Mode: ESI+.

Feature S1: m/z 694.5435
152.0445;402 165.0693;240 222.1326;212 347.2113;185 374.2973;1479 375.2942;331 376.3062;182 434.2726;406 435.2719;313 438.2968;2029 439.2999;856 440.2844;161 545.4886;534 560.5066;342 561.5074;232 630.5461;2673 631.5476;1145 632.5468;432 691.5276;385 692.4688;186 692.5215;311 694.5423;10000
Reads as inorganic or metal-containing ion. A better scan would help confirm this. (p = 0.78). RT = 634 s

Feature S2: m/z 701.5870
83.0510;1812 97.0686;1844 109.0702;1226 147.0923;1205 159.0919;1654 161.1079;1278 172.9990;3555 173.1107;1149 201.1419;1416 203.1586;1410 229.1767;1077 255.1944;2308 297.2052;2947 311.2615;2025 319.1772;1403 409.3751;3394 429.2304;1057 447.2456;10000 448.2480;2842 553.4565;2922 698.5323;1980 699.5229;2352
Low-mass fragments fit 161.1079 C10H13N2+, 159.0919 C10H11N2+. Commonly read as 159.0919 (tryptophan immonium), though other structures fit. RT = 635 s

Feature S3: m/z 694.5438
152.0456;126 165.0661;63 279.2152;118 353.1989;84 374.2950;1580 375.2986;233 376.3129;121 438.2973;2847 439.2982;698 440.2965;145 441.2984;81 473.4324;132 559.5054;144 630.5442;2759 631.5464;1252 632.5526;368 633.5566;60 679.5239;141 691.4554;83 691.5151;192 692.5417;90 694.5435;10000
Reads as inorganic or metal-containing ion. A better scan would help confirm this. (p = 0.78). RT = 638 s

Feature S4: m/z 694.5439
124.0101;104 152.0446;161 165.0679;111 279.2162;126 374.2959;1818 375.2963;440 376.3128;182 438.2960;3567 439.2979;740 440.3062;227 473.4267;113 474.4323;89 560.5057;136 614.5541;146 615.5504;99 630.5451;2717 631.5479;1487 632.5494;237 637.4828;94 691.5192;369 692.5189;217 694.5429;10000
Reads as inorganic or metal-containing ion. A better scan would help confirm this. (p = 0.76). RT = 639 s

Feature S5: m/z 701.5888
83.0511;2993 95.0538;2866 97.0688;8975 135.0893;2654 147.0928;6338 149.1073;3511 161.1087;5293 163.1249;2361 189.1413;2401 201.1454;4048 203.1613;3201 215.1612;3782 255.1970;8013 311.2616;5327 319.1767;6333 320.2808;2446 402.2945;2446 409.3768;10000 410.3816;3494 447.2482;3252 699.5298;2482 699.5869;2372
Low-mass fragments fit 149.1073 C9H13N2+. RT = 640 s

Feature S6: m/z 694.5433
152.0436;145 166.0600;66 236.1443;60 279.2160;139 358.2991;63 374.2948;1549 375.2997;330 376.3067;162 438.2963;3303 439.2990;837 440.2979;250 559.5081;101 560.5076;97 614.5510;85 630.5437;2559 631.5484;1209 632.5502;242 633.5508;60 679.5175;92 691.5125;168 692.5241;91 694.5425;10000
Reads as inorganic or metal-containing ion. A better scan would help confirm this. (p = 0.77). RT = 641 s

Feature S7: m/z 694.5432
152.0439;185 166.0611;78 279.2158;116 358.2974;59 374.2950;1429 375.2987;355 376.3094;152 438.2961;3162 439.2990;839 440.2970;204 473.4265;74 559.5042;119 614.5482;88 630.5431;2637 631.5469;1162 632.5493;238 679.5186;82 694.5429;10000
Reads as inorganic or metal-containing ion. A better scan would help confirm this. (p = 0.75). RT = 642 s

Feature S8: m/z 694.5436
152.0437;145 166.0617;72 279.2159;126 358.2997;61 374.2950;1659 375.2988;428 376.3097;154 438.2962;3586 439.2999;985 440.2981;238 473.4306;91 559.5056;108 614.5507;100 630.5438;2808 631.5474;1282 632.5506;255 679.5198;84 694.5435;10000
Reads as inorganic or metal-containing ion. A better scan would help confirm this. (p = 0.78). RT = 644 s

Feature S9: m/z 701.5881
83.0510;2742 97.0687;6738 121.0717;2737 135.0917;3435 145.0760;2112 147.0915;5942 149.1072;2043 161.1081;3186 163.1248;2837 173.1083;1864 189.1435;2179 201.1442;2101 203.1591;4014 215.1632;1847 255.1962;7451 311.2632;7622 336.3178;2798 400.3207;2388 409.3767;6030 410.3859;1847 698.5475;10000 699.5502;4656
Low-mass fragments fit 149.1072 C9H13N2+, 145.0760 C9H9N2+, 135.0917 C8H11N2+. RT = 645 s

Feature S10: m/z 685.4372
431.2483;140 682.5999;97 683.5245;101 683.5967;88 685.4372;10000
Ion formula C42H63NaO4P+; adduct and structure open. This ion alone may not settle the call. RT = 665 s

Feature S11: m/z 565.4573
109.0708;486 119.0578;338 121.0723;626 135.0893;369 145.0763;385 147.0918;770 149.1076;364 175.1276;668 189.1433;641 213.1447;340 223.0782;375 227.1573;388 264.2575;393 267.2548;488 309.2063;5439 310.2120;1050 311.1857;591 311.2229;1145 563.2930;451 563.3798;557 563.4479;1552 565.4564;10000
Low-mass fragments fit 149.1076 C9H13N2+, 145.0763 C9H9N2+. RT = 674 s

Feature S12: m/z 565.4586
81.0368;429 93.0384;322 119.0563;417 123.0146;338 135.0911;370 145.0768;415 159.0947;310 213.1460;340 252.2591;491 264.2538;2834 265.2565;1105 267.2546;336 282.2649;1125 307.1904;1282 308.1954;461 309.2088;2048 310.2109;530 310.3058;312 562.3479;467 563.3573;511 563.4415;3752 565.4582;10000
Low-mass fragments fit 135.0911 C8H11N2+. RT = 678 s

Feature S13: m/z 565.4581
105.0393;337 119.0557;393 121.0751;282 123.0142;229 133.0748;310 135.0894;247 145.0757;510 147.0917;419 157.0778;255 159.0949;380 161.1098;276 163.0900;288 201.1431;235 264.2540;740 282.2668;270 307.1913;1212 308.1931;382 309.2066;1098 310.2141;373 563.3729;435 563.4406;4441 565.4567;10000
Low-mass fragments fit 145.0757 C9H9N2+. Ranked ion formulas (unconfirmed): C33H61N2O5+, score 0.32. RT = 680 s

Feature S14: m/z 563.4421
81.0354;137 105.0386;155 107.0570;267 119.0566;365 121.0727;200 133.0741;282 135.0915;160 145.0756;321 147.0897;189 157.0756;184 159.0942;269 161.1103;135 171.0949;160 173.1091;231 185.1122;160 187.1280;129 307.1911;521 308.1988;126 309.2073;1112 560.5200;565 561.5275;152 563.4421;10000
Low-mass fragments fit 157.0756 C10H9N2+, 145.0756 C9H9N2+, 135.0915 C8H11N2+. RT = 683 s

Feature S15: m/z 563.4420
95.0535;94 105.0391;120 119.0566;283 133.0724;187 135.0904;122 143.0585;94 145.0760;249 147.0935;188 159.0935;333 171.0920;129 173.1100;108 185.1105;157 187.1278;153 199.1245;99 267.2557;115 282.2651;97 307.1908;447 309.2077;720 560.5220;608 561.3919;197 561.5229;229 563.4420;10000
Low-mass fragments fit 171.0920 C11H11N2+, 145.0760 C9H9N2+. RT = 685 s

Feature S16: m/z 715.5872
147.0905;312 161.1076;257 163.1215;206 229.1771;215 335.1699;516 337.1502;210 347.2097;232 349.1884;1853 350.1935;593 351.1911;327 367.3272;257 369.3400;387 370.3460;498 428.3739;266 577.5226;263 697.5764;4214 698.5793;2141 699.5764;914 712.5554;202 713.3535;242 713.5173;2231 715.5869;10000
Best ion formula, uncertain: C45H79O6+. A better scan would help confirm this. RT = 687 s

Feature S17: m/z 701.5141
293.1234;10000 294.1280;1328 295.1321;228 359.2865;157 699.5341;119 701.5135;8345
Ranked ion formulas (unconfirmed): C38H73N2O7S+, score 0.35. RT = 724 s

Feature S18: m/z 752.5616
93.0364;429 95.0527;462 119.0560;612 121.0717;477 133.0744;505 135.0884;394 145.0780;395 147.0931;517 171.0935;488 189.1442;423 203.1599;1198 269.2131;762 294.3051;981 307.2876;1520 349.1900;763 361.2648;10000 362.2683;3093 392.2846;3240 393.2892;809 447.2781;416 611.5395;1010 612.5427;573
Tentatively the lipid PE O-38:5 (C43H78NO7P, [M+H]+). A better scan would help confirm this. (p = 0.69). RT = 729 s.
Annotated peaks: m/z 611.5395 C41H71O3+

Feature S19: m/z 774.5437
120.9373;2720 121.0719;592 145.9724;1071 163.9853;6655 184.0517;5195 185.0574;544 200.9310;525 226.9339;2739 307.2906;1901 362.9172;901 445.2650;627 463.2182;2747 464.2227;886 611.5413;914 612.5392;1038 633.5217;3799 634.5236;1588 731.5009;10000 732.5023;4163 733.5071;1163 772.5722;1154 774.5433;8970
Tentatively the lipid PE O-38:5 (C43H78NO7P, [M+Na]+). This ion alone may not settle the call. (p = 0.64). RT = 731 s.
Annotated peaks: m/z 611.5413 C41H71O3+; m/z 633.5217 C41H70NaO3+; m/z 731.5009 C41H73NaO7P+; m/z 774.5433 precursor

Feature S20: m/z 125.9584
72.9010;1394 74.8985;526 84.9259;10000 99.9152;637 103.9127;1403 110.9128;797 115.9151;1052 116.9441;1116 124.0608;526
Reads as inorganic or metal-containing ion. (p = 0.80). RT = 744 s

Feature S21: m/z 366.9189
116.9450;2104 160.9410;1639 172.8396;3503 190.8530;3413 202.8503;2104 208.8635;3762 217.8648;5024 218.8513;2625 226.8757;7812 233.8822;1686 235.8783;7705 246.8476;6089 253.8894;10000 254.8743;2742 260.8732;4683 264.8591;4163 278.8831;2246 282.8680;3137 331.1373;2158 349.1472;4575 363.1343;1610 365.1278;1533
Reads as inorganic or metal-containing ion. (p = 0.80). RT = 750 s

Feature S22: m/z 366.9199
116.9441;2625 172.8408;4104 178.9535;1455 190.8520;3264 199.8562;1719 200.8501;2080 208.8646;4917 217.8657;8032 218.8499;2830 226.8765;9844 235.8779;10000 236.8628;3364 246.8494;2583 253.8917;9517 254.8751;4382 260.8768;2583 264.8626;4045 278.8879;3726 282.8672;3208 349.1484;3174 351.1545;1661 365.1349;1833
Reads as inorganic or metal-containing ion. (p = 0.80). RT = 752 s

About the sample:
Sample origin: Sarcophyton glaucum
Acquired on: maXis
Strain: S. glaucum clade F
Method: C18 reverse phase, ESI positive, maXis
Extract: dichloromethane-methanol (1:1)
Setting: Wonder Channel
Material: soft coral crude extract
Latitude and longitude as deposited: 7.18 N, 134.36 E
Study: Sarcophyton coral samples from Palau
